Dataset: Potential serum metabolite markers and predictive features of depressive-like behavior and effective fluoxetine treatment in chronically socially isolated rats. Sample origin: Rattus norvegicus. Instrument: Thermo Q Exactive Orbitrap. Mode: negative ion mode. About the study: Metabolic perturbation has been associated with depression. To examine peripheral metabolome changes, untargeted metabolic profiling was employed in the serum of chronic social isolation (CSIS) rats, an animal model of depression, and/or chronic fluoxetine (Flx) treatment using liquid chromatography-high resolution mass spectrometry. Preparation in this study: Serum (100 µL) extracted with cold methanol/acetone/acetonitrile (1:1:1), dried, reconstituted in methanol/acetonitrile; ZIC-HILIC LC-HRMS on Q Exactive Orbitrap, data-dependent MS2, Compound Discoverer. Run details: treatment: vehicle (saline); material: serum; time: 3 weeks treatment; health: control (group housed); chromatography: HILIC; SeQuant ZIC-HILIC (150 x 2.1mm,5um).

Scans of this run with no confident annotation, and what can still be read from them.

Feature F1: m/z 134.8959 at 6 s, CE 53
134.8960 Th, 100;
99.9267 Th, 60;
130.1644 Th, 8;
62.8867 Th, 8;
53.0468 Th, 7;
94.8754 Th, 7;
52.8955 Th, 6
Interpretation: Reads as inorganic or metal-containing ion. Estimated probability 0.65.

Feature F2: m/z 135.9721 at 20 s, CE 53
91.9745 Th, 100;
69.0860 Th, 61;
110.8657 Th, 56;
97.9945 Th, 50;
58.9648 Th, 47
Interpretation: Reads as inorganic or metal-containing ion. Estimated probability 0.65. The spectrum may be mixed.

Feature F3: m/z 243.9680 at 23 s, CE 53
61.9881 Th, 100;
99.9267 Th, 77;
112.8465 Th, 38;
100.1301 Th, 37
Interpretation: Reads as inorganic or metal-containing ion. Estimated probability 0.65.
